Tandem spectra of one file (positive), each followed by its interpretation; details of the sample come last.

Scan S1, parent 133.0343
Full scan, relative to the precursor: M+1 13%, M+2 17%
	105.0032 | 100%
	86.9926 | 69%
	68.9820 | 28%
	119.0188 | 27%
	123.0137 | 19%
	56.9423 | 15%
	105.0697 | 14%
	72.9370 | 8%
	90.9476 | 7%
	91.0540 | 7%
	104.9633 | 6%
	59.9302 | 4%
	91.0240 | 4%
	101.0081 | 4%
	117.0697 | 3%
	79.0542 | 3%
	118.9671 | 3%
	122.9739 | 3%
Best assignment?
Reads as magnesium adduct ion (MgC3H9O4+). Estimated probability 0.97. Retention 417 s. Collision energy 60.

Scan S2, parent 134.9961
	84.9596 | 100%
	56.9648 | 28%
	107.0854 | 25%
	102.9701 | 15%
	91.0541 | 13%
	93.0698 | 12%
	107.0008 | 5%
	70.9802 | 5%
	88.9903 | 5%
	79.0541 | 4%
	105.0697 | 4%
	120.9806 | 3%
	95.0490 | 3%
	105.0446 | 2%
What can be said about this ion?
Reads as calcium adduct ion (CaC2H7O4+). Estimated probability 0.78. The spectrum may be mixed. Retention 417 s. Collision energy 60.

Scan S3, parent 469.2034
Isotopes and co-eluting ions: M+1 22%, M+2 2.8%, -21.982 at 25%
	469.2039 | 100% "C21H34NaO10+ precursor"
	402.1497 | 1%
	333.0802 | 1%
	335.0947 | 1% "C11H20NaO10+"
	303.1053 | 1% "C11H20NaO8+"
	401.1418 | 1% "C16H26NaO10+ (C5H8 lost)"
Best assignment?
Likely formula C21H34O10 ([M+Na]+, ion C21H34NaO10+). Estimated probability 0.83. Retention 417 s. Collision energy 60.

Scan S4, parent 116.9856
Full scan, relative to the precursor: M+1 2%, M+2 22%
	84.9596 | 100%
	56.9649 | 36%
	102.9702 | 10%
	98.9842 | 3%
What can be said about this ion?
Likely inorganic or metal-containing ion. Estimated probability 0.80. Retention 418 s. Collision energy 60.

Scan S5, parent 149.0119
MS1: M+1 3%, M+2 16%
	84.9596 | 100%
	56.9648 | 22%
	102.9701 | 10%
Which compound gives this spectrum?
Reads as calcium adduct ion (CaC3H9O4+). Estimated probability 0.96. Retention 418 s. Collision energy 60.

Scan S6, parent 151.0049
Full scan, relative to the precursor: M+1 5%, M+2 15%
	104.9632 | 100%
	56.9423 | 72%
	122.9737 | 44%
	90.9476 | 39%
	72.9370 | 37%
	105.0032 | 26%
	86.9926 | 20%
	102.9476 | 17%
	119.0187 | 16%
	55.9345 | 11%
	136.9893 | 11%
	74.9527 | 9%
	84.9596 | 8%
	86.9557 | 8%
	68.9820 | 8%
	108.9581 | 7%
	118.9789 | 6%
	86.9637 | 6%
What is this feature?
Likely inorganic or metal-containing ion. Estimated probability 0.80. Retention 419 s. Collision energy 60.

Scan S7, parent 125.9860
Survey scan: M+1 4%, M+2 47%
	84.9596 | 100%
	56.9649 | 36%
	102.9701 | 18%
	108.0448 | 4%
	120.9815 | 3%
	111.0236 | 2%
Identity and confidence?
Reads as calcium adduct ion (CaC3H4NO2+). Estimated probability 0.65. Retention 420 s. Collision energy 60.

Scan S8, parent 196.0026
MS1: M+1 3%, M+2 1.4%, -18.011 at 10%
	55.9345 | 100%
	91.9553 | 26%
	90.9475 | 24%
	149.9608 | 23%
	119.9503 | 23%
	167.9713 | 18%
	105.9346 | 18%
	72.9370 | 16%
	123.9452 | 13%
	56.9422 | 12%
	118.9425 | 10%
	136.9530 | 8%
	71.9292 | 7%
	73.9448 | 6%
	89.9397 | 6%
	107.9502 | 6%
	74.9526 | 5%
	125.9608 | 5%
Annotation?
Likely inorganic or metal-containing ion. Estimated probability 0.80. Retention 421 s. Collision energy 60.

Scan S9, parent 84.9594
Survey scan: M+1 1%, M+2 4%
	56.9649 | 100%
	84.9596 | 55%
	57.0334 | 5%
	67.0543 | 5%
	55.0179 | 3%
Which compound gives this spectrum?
Likely inorganic or metal-containing ion. Estimated probability 0.80. Retention 422 s. Collision energy 60.

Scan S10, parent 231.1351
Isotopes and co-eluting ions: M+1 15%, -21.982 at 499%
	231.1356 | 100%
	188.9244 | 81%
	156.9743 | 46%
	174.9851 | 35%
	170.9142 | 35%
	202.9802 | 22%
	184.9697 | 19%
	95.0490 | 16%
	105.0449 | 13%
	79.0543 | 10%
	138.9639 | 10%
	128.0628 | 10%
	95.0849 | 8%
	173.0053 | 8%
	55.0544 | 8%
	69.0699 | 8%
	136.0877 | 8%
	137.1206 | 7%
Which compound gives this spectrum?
Likely inorganic or metal-containing ion. A better scan would help confirm this. Estimated probability 0.78. Retention 422 s. Collision energy 60.

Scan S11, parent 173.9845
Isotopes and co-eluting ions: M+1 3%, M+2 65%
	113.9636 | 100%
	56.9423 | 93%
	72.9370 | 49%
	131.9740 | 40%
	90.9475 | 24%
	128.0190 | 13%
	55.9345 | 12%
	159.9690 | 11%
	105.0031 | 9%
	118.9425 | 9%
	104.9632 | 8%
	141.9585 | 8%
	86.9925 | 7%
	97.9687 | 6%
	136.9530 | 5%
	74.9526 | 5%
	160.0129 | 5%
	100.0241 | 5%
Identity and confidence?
Likely inorganic or metal-containing ion. Estimated probability 0.80. Retention 423 s. Collision energy 60.

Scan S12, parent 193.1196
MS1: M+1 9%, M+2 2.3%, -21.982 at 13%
	193.1199 | 100% "C10H18NaO2+ precursor"
	105.0698 | 88% "C8H9+ (C2H9NaO2 lost)"
	95.0490 | 64% "C6H7O+ (C4H11NaO lost)"
	83.0490 | 56% "C5H7O+"
	133.0647 | 43%
	161.0597 | 41%
	111.0438 | 40%
	67.0541 | 32% "C5H7+"
	79.0540 | 30% "C6H7+"
	119.0853 | 29% "C9H11+ (CH7NaO2 lost)"
	115.0541 | 28%
	103.0540 | 27%
	129.0545 | 27%
	69.0334 | 26% "C4H5O+"
	105.0448 | 25%
	91.0541 | 24% "C7H7+"
	65.0385 | 24% "C5H5+"
	175.1477 | 22%
Best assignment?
Likely formula C10H18O2 ([M+Na]+, ion C10H18NaO2+). Estimated probability 0.74. Retention 424 s. Collision energy 60.
Ranked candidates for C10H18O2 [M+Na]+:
- 0.41 Sobrerol, CC1=CCC(C(C)(C)O)CC1O
- 0.07 2-exo-hydroxy-1,8-cineole, CC1(C)OC2(C)CCC1CC2O
- 0.04 1,7,7-trimethylbicyclo[2.2.1]heptane-2,3-diol, CC1(C)C2CCC1(C)C(O)C2O
- 0.03 2-[(1S)-4-(hydroxymethyl)cyclohex-3-en-1-yl]propan-2-ol, CC(C)(O)C1CC=C(CO)CC1
- 0.03 CC1(C)C2CC(O)C(C)(O)C1C2
- 0.42 not listed

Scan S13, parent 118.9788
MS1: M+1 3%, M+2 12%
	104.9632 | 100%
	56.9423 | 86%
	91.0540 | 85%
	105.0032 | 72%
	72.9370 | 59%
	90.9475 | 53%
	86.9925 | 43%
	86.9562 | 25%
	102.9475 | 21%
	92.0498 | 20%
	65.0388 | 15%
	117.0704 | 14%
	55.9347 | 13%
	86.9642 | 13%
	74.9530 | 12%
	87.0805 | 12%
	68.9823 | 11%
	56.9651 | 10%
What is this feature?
Likely inorganic or metal-containing ion. Estimated probability 0.80. Retention 424 s. Collision energy 60.

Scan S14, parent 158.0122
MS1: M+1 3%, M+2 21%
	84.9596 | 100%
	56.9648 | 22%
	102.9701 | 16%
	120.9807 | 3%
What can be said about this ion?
Likely inorganic or metal-containing ion. Estimated probability 0.80. Retention 425 s. Collision energy 60.

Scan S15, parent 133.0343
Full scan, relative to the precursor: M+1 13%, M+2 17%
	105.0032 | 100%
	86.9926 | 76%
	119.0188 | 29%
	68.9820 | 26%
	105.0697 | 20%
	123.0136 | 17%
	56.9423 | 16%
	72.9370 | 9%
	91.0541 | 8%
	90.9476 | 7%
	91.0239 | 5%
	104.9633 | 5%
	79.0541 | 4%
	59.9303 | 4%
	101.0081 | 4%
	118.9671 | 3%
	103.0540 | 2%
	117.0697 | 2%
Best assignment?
Reads as magnesium adduct ion (MgC3H9O4+). Estimated probability 0.97. Retention 426 s. Collision energy 60.

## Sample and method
MS platform: Thermo Q Exactive Orbitrap
Method: positive mode
Run type: pooled QC
Sample: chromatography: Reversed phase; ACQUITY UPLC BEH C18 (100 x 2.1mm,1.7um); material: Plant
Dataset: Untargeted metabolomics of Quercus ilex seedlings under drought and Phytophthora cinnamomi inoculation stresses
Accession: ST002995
